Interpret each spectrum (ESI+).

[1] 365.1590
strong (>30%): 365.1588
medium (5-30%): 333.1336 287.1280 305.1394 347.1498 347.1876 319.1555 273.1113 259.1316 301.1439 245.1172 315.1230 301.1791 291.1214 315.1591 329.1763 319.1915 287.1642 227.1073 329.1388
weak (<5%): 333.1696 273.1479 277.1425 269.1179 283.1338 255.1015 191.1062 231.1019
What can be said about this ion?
The ion is C19H25O7+. This scan alone may not settle the call. Observed at 6.2 min.

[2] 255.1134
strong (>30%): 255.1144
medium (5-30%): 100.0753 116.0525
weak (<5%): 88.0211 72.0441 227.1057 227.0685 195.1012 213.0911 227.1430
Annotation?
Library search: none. No confident formula. Small ions: 100.0753 C5H10NO+, 72.0441 C3H6NO+. Observed at 6.5 min.

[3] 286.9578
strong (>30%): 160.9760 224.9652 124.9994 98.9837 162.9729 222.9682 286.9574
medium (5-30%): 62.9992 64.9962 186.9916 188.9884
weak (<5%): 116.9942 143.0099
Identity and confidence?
Ion formula probably C6H13Cl3O4P+. What was isolated is the M+2 isotope of that ion. Observed at 6.6 min.

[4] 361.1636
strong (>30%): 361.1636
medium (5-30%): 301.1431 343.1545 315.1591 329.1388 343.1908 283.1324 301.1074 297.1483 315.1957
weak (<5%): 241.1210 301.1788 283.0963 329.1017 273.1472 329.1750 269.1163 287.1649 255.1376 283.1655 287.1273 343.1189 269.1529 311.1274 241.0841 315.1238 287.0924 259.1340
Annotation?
Ion C20H25O6+, likely [M+H]+ of C20H24O6; structure open. Observed at 6.8 min.

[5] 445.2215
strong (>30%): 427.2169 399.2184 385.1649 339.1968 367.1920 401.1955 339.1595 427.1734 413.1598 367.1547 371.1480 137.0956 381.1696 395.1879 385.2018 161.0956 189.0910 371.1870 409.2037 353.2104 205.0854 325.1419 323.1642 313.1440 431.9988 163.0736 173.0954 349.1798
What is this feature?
Ion C25H33O7+, likely [M+H]+ of C25H32O7; structure open. Observed at 7.0 min.

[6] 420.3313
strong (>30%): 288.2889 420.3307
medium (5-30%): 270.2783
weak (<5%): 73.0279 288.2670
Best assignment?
Ion formula probably C22H46NO6+. Observed at 7.1 min.
Peak formulas, by exact mass: 270.2783 C17H36NO+ | 288.2889 C17H38NO2+ | 420.3307 C22H46NO6+ (precursor)

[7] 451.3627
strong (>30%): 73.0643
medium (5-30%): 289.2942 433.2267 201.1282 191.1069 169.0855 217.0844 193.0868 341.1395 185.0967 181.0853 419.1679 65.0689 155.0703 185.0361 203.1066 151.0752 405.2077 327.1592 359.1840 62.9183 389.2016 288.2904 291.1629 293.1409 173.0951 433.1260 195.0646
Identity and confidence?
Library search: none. Formula candidates: C24H51O7+ 0.13. Small ions: 169.0855 C9H13O3+, 151.0752 C9H11O2+, 73.0643 C4H9O+. Observed at 7.3 min.

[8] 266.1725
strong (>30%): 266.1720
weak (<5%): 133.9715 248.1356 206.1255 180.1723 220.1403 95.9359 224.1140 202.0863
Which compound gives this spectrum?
The ion is C13H25NNaO3+. Another ion of the same compound would help confirm this. Observed at 7.4 min.

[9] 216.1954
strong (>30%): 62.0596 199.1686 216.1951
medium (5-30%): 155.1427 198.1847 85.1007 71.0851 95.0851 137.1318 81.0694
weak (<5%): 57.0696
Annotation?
[M+H]+ of C12H25NO2; best candidate, uncertain: NAE 10:0, CCCCCCCCCC(=O)NCCO. Observed at 7.5 min.
Peak formulas, by exact mass: 62.0596 C2H8NO+ | 71.0851 C5H11+ | 81.0694 C6H9+ | 85.1007 C6H13+ | 95.0851 C7H11+ | 137.1318 C10H17+ (C2H9NO2 lost) | 155.1427 C10H19O+ (C2H7NO lost) | 198.1847 C12H24NO+ (H2O lost) | 199.1686 C12H23O2+ (NH3 lost) | 216.1951 C12H26NO2+ (precursor)
Ranked candidates for C12H25NO2 [M+H]+: NAE 10:0, CCCCCCCCCC(=O)NCCO: 67% | 1-(2-hydroxyethylamino)dec-1-en-2-ol, CCCCCCCCC(O)=CNCCO: 3% | not listed: 30%

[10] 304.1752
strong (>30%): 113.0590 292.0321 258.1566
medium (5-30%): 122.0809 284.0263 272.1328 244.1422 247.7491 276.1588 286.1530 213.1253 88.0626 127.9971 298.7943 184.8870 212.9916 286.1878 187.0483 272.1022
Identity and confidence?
Ion formula probably C14H26NO6+. Observed at 7.7 min.

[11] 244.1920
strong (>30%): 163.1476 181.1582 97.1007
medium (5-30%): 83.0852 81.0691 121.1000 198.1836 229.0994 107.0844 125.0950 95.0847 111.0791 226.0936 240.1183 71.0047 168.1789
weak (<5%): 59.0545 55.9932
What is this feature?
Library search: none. No confident formula. Small ions: 97.1007 C7H13+, 83.0852 C6H11+, 81.0691 C6H9+. Observed at 7.7 min.

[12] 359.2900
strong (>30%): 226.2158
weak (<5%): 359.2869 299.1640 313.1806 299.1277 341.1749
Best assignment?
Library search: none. Formula candidates: C19H39N2O4+ 0.15. Observed at 7.7 min.

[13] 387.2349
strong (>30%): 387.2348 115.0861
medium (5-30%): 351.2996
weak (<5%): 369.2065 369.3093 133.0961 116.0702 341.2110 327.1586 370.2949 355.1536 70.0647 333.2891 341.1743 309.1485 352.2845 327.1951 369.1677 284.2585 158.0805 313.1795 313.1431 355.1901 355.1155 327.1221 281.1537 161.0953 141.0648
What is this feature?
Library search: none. No confident formula. Small ions: 116.0702 C5H10NO2+, 115.0861 C5H11N2O+, 70.0647 C4H8N+. Observed at 8.1 min.

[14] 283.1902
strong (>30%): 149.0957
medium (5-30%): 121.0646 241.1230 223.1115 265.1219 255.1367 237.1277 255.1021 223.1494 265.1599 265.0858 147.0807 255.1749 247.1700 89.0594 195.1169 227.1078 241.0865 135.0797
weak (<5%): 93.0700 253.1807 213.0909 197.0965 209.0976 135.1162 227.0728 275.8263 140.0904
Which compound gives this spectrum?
Ion formula probably C16H27O4+. Observed at 8.3 min.
Peak formulas, by exact mass: 93.0700 C7H9+ | 121.0646 C8H9O+ | 135.0797 C9H11O+ | 147.0807 C10H11O+ | 149.0957 C10H13O+ | 195.1169 C15H15+ (CH12O4 lost)

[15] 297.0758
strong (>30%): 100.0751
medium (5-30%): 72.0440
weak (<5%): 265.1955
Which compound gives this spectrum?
Ion C10H21N2O2S3+, likely [M+H]+ of C10H20N2O2S3; structure open. Another ion of the same compound would help confirm this. Observed at 8.3 min.
Peak formulas, by exact mass: 72.0440 C3H6NO+ | 100.0751 C5H10NO+

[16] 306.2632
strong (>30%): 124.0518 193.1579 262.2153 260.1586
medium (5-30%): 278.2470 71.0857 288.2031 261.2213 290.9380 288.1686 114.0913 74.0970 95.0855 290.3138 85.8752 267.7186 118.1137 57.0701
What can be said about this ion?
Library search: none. No confident formula. Small ions: 95.0855 C7H11+, 71.0857 C5H11+, 57.0701 C4H9+. Observed at 8.3 min.

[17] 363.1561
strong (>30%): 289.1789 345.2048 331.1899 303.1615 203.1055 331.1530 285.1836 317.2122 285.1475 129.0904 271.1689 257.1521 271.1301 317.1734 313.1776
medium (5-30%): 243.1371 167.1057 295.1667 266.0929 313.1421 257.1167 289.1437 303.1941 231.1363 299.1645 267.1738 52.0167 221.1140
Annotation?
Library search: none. No confident formula. Small ions: 129.0904 C7H13O2+. Observed at 8.4 min.

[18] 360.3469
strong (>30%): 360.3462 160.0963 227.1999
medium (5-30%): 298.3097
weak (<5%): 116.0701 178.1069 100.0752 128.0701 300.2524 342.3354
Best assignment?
Ion formula probably C21H46NO3+. Observed at 8.7 min.

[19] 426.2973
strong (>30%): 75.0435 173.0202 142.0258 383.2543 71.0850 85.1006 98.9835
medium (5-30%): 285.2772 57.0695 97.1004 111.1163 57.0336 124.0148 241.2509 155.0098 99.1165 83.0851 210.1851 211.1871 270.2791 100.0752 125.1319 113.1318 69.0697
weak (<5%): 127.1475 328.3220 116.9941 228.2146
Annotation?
A weak lead: LPE O-15:0, C20H44NO6P, [M+H]+. Observed at 8.9 min.
Peak formulas, by exact mass: 57.0336 C3H5O+ | 57.0695 C4H9+ | 69.0697 C5H9+ | 71.0850 C5H11+ | 75.0435 C3H7O2+ | 83.0851 C6H11+ | 85.1006 C6H13+ | 97.1004 C7H13+ | 98.9835 H4O4P+ | 99.1165 C7H15+ | 100.0752 C5H10NO+ | 111.1163 C8H15+ | 113.1318 C8H17+ | 124.0148 C2H7NO3P+ | 125.1319 C9H17+ | 127.1475 C9H19+ | 142.0258 C2H9NO4P+ | 155.0098 C3H8O5P+ | 173.0202 C3H10O6P+ | 210.1851 C13H24NO+ | 241.2509 C16H33O+ | 285.2772 C18H37O2+ | 383.2543 C18H40O6P+ (C2H5N lost)

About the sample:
Acquired on: Q Exactive
Run type: blank
Project: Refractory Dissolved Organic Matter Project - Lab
Tags: dissolved organic matter
